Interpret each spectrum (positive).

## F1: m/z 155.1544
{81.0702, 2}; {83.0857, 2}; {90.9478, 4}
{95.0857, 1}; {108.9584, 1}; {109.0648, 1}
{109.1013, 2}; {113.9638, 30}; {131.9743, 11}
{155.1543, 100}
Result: By mass alone: 109.1013 C8H13+, 83.0857 C6H11+, 81.0702 C6H9+. No confident formula. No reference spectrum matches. tR 1.3 min.

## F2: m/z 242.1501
{84.0445, 27} "C4H6NO+"; {86.0965, 73} "C5H12N+"; {129.0659, 13} "C5H9N2O2+"
{141.0659, 8} "C6H9N2O2+"; {197.1285, 93} "C10H17N2O2+"; {225.1236, 100} "C11H17N2O3+"
{242.1530, 4}
Result: [M+H]+ of C11H19N3O3; a weak lead is CC(C)CC1NC(=O)C(CCC(N)=O)NC1=O or something close to it. Class: Carboxylic acids and derivatives. Estimated probability 0.64. tR 1.3 min.
Chance of each structure for C11H19N3O3 [M+H]+: CC(C)CC1NC(=O)C(CCC(N)=O)NC1=O (64%) | 3-(5-butan-2-yl-3,6-dioxopiperazin-2-yl)propanamide, CCC(C)C1NC(=O)C(CCC(N)=O)NC1=O (in silico) (3%) | not listed (33%)

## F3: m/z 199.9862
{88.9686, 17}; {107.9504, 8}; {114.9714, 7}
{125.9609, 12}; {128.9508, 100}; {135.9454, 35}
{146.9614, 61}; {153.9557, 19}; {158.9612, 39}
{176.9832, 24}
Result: Reads as inorganic or metal-containing ion. Estimated probability 0.80. tR 1.3 min.

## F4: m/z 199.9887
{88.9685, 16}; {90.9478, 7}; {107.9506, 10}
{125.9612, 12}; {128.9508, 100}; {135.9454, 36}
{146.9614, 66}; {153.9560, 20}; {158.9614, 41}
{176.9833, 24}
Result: Reads as inorganic or metal-containing ion. Estimated probability 0.80. tR 1.3 min.

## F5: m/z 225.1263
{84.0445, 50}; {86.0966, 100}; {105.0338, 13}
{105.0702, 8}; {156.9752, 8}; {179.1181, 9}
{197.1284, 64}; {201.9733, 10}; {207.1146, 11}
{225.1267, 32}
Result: By mass alone: 105.0702 C8H9+, 86.0966 C5H12N+. Possible markers: 86.0966 (leucine or isoleucine immonium). No confident formula. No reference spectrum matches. tR 1.3 min.

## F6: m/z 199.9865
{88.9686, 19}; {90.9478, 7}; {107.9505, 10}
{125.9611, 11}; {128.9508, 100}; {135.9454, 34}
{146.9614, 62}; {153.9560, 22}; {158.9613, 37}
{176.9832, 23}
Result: Reads as inorganic or metal-containing ion. Estimated probability 0.80. tR 1.3 min.

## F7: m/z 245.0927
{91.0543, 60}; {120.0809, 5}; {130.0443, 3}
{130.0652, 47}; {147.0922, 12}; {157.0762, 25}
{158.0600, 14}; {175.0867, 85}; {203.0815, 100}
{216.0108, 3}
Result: Neutral losses: C2H2O to 203.0815. Formula candidates: C13H13N2O3+ 0.88. If right, neutral C13H12N2O3, [M+H]+. If C13H13N2O3+: fragments: 203.0815 C11H11N2O2+, 175.0867 C10H11N2O+, 158.0600 C10H8NO+, 157.0762 C10H9N2+, 147.0922 C9H11N2+, 130.0652 C9H8N+, 120.0809 C8H10N+, 91.0543 C7H7+. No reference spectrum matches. tR 1.3 min.

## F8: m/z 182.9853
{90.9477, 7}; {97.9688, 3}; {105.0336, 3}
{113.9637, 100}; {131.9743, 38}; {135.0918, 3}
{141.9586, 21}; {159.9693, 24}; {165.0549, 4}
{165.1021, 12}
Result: Reads as inorganic or metal-containing ion. Estimated probability 0.80. tR 1.3 min.

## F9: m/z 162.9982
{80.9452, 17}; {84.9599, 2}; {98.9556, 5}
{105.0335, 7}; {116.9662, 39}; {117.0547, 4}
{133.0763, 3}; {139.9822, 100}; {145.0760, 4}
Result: Reads as inorganic or metal-containing ion. Estimated probability 0.80. tR 1.3 min.

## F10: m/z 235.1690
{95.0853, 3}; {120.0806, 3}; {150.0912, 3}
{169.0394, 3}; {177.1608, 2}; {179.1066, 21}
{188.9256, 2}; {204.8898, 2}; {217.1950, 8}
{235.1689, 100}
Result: Neutral losses: C4H8 to 179.1066. By mass alone: 95.0853 C7H11+. No confident formula. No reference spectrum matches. tR 1.3 min.

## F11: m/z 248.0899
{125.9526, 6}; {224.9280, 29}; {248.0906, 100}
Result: Ion formula probably C11H15NNaO4+. A better scan would help confirm this. tR 1.3 min.

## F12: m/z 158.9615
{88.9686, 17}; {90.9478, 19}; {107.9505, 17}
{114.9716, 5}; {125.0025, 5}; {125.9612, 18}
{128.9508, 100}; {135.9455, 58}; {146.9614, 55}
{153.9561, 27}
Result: Reads as inorganic or metal-containing ion. Estimated probability 0.80. tR 1.4 min.

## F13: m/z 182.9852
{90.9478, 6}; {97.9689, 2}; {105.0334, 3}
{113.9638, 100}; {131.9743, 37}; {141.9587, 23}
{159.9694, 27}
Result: Reads as inorganic or metal-containing ion. Estimated probability 0.80. tR 1.4 min.

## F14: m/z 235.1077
{87.0553, 9} "C3H7N2O+"; {91.0545, 10} "C7H7+"; {120.0808, 100} "C8H10N+"
{144.0808, 10} "C10H10N+"; {160.0757, 7} "C10H10NO+"; {162.0917, 25} "C10H12NO+"
{179.1067, 8} "C11H15O2+"; {189.1020, 9} "C11H13N2O+"; {207.1129, 49} "C11H15N2O2+"
{235.1076, 54} "C12H15N2O3+ precursor"
Result: [M+H]+ of C12H14N2O3; a weak lead is CYCLO(-PHE-SER), O=C1NC(Cc2ccccc2)C(=O)NC1CO or something close to it. Class: Carboxylic acids and derivatives. Estimated probability 0.61. tR 1.4 min.
Chance of each structure: CYCLO(-PHE-SER), O=C1NC(Cc2ccccc2)C(=O)NC1CO as [M+H]+ (61%) | Ser-phe, NC(CO)C(=O)NC(Cc1ccccc1)C(=O)O as [M+H-H2O]+ (6%) | not listed (33%)

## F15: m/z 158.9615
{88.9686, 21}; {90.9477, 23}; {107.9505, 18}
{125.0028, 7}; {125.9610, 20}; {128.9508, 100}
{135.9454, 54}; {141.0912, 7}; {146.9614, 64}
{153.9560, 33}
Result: Reads as inorganic or metal-containing ion. Estimated probability 0.80. tR 1.5 min.

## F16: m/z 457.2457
{107.0491, 7} "C7H7O+"; {136.0757, 17} "C8H10NO+"; {155.0816, 4} "C7H11N2O2+"
{197.1284, 30} "C10H17N2O2+"; {233.1286, 6} "C13H17N2O2+"; {261.1231, 100} "C14H17N2O3+"
Result: [M+H]+ of C24H32N4O5; a weak lead is Mabetailiamide, CC(C)C1NC(=O)C2CCCN2C(=O)C(Cc2ccc(O)cc2)NC(=O)C2CCCN2C1=O or something close to it. Class: Carboxylic acids and derivatives. Estimated probability 0.59. tR 1.5 min.
Chance of each structure for C24H32N4O5 [M+H]+: Mabetailiamide, CC(C)C1NC(=O)C2CCCN2C(=O)C(Cc2ccc(O)cc2)NC(=O)C2CCCN2C1=O (59%) | not listed (41%)

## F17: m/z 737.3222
{84.9602, 2}; {299.0680, 4}; {299.0921, 5} "C17H15O5+"
{317.0804, 70} "C20H13O4+"; {335.0913, 42} "C20H15O5+"; {345.0761, 100} "C21H13O5+"
{363.0867, 34} "C21H15O6+"
Result: Ion formula probably C40H49O13+. Estimated probability 0.64. tR 1.6 min.

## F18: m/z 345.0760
{84.9599, 5}; {140.0683, 2}; {299.0683, 7}
{317.0808, 100} "C20H13O4+"; {335.0912, 55}; {340.0966, 2}
{345.0758, 20} "C21H13O5+ precursor"
Result: Ion formula probably C21H13O5+. Estimated probability 0.72. tR 1.6 min.

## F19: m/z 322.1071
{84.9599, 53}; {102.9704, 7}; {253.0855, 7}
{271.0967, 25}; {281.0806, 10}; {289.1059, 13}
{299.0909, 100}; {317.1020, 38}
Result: Reads as calcium adduct ion (CaC13H20N3O4+). Estimated probability 0.53. tR 1.6 min.

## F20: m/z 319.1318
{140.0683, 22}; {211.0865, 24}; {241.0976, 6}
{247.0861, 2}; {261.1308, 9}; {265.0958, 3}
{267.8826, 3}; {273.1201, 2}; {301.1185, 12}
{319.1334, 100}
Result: Reads as metal adduct ion. Estimated probability 0.55. tR 1.7 min.

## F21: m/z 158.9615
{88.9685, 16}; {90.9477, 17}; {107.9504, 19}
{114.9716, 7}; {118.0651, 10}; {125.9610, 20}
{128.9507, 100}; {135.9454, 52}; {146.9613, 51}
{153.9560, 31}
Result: Reads as inorganic or metal-containing ion. Estimated probability 0.80. tR 1.7 min.

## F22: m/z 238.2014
{110.0604, 4}; {117.0910, 92} "C6H13O2+"; {127.0943, 3}
{135.1013, 4}; {175.1331, 8} "C9H19O3+"; {193.1436, 100} "C9H21O4+"
{197.1284, 27}; {220.0971, 5}; {220.1331, 5}
{238.2030, 5} "C11H28NO4+ precursor"
Result: C11H28NO4+; most likely C11H24O4 as [M+NH4]+. No structure assigned. Class: Organooxygen compounds. Estimated probability 0.72. tR 1.9 min.

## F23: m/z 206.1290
{86.0602, 8} "C4H8NO+"; {121.0761, 100} "C7H9N2+"; {147.0807, 4} "C10H11O+"
{148.1121, 3}; {206.1292, 53} "C11H16N3O+ precursor"
Result: C11H16N3O+; most likely C11H15N3O as [M+H]+. No structure assigned. Estimated probability 0.77. tR 1.9 min.

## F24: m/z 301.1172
{185.0712, 3}; {211.0867, 18} "C13H11N2O+"; {213.0664, 2}
{235.0870, 2}; {239.0817, 20} "C14H11N2O2+"; {247.0861, 3}
{265.0962, 4} "C16H13N2O2+"; {283.1074, 100} "C16H15N2O3+"; {301.1174, 24} "C16H17N2O4+ precursor"
Result: [M+H]+ of C16H16N2O4; best candidate, uncertain: 3,4,5-trihydroxy-1-(9H-pyrido[3,4-b]indol-1-yl)pentan-1-one, O=C(CC(O)C(O)CO)c1nccc2c1[nH]c1ccccc12. Class: Harmala alkaloids. Estimated probability 0.64. tR 1.9 min.
Chance of each structure for C16H16N2O4 [M+H]+: 3,4,5-trihydroxy-1-(9H-pyrido[3,4-b]indol-1-yl)pentan-1-one, O=C(CC(O)C(O)CO)c1nccc2c1[nH]c1ccccc12 (64%) | 3,4,5-trihydroxy-2-(9H-pyrido[3,4-b]indol-1-yl)pentanal, O=CC(c1nccc2c1[nH]c1ccccc12)C(O)C(O)CO (3%) | not listed (33%)

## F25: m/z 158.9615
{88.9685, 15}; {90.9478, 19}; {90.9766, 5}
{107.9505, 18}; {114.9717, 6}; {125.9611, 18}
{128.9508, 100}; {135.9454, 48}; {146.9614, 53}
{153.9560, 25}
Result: Reads as inorganic or metal-containing ion. Estimated probability 0.80. tR 1.9 min.

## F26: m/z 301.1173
{116.0529, 6}; {185.0711, 4}; {211.0865, 14} "C13H11N2O+"
{235.0870, 4} "C15H11N2O+"; {239.0816, 15} "C14H11N2O2+"; {247.0863, 5} "C16H11N2O+"
{265.0969, 4} "C16H13N2O2+"; {283.1073, 100} "C16H15N2O3+"; {301.1178, 21} "C16H17N2O4+ precursor"
Result: [M+H]+ of C16H16N2O4; best candidate, uncertain: 3,4,5-trihydroxy-1-(9H-pyrido[3,4-b]indol-1-yl)pentan-1-one, O=C(CC(O)C(O)CO)c1nccc2c1[nH]c1ccccc12. Class: Harmala alkaloids. Estimated probability 0.64. tR 2.0 min.
Chance of each structure for C16H16N2O4 [M+H]+: 3,4,5-trihydroxy-1-(9H-pyrido[3,4-b]indol-1-yl)pentan-1-one, O=C(CC(O)C(O)CO)c1nccc2c1[nH]c1ccccc12 (64%) | 3,4,5-trihydroxy-2-(9H-pyrido[3,4-b]indol-1-yl)pentanal, O=CC(c1nccc2c1[nH]c1ccccc12)C(O)C(O)CO (3%) | not listed (33%)

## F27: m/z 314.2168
{89.0599, 58} "C4H9O2+"; {103.0755, 100} "C5H11O2+ from *CCOCCOC"; {120.0441, 3}
{133.0859, 42} "C6H13O3+"; {135.0923, 3}; {136.0623, 2}
{147.1016, 23} "C7H15O3+ from *CCOCCOCCOC"; {177.1125, 10}; {253.1674, 3}
{297.1901, 55} "C13H29O7+"
Result: [M+NH4]+ of C13H28O7, probably hexaethylene glycol monomethyl ether, COCCOCCOCCOCCOCCOCCO. Class: Organooxygen compounds. Estimated probability 0.80. tR 2.0 min.
Chance of each structure for C13H28O7 [M+NH4]+: hexaethylene glycol monomethyl ether, COCCOCCOCCOCCOCCOCCO (80%) | not listed (20%)

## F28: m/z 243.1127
{195.0918, 100} "C13H11N2+"; {207.0914, 3}; {225.1026, 17} "C14H13N2O+"
{243.1128, 47} "C14H15N2O2+ precursor"
Result: [M+H]+ of C14H14N2O2; best candidate, uncertain: Fusarindole C, OCCC(O)c1nccc2c1[nH]c1ccccc12. Estimated probability 0.67. tR 2.1 min.
Chance of each structure for C14H14N2O2 [M+H]+: Fusarindole C, OCCC(O)c1nccc2c1[nH]c1ccccc12 (67%) | not listed (33%)

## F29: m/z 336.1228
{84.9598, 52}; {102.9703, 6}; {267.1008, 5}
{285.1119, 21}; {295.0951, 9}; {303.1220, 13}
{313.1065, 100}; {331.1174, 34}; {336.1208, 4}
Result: Reads as calcium adduct ion (CaC14H22N3O4+). Estimated probability 0.66. tR 2.2 min.

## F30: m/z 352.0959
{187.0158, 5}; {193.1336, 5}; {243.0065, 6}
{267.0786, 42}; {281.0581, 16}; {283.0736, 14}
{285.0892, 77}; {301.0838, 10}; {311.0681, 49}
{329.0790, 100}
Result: Reads as iron adduct ion (FeC14H22N3O4+). A better scan would help confirm this. Estimated probability 0.86. tR 2.2 min.

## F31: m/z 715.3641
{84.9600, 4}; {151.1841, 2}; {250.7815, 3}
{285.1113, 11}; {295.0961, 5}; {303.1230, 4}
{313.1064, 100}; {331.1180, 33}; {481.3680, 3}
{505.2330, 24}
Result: Formula candidates: C41H56NaO7S+ 0.10. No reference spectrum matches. tR 2.2 min.

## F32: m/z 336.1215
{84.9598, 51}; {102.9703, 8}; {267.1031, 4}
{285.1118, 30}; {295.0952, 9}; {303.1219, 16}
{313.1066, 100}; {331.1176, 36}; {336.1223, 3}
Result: Reads as calcium adduct ion (CaC14H22N3O4+). Estimated probability 0.66. tR 2.2 min.

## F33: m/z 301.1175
{97.0397, 16} "C4H5N2O+"; {185.0707, 6} "C11H9N2O+"; {211.0865, 12} "C13H11N2O+"
{223.1236, 12} "C15H15N2+"; {239.0814, 13} "C14H11N2O2+"; {247.0864, 5} "C16H11N2O+"
{265.0975, 5} "C16H13N2O2+"; {269.1284, 15}; {283.1072, 100} "C16H15N2O3+"
{301.1180, 17} "C16H17N2O4+ precursor"
Result: [M+H]+ of C16H16N2O4; best candidate, uncertain: 3,4,5-trihydroxy-1-(9H-pyrido[3,4-b]indol-1-yl)pentan-1-one, O=C(CC(O)C(O)CO)c1nccc2c1[nH]c1ccccc12. Estimated probability 0.61. tR 2.3 min.
Chance of each structure for C16H16N2O4 [M+H]+: 3,4,5-trihydroxy-1-(9H-pyrido[3,4-b]indol-1-yl)pentan-1-one, O=C(CC(O)C(O)CO)c1nccc2c1[nH]c1ccccc12 (61%) | 3,4,5-trihydroxy-2-(9H-pyrido[3,4-b]indol-1-yl)pentanal, O=CC(c1nccc2c1[nH]c1ccccc12)C(O)C(O)CO (3%) | not listed (36%)

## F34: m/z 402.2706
{87.0439, 7} "C4H7O2+"; {89.0598, 81} "C4H9O2+"; {103.0754, 100} "C5H11O2+ from *CCOCCOC"
{133.0860, 66} "C6H13O3+"; {147.1017, 45} "C7H15O3+ from *CCOCCOCCOC"; {158.1176, 2}
{177.1123, 18} "C8H17O4+"; {191.2397, 2}; {252.0491, 2}
{385.2443, 38} "C17H37O9+"
Result: [M+NH4]+ of C17H36O9, probably COCCOCCOCCOCCOCCOCCOCCOCCO. Class: Organooxygen compounds. Estimated probability 0.77. tR 2.3 min.
Chance of each structure for C17H36O9 [M+NH4]+: COCCOCCOCCOCCOCCOCCOCCOCCO (77%) | not listed (23%)

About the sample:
Species: Amycolatopsis
MS platform: Q-Exactive
Study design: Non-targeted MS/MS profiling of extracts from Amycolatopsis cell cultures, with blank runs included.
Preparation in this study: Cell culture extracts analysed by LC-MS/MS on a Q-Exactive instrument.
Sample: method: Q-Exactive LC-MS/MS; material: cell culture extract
Title: Amycolatopsis Extracts
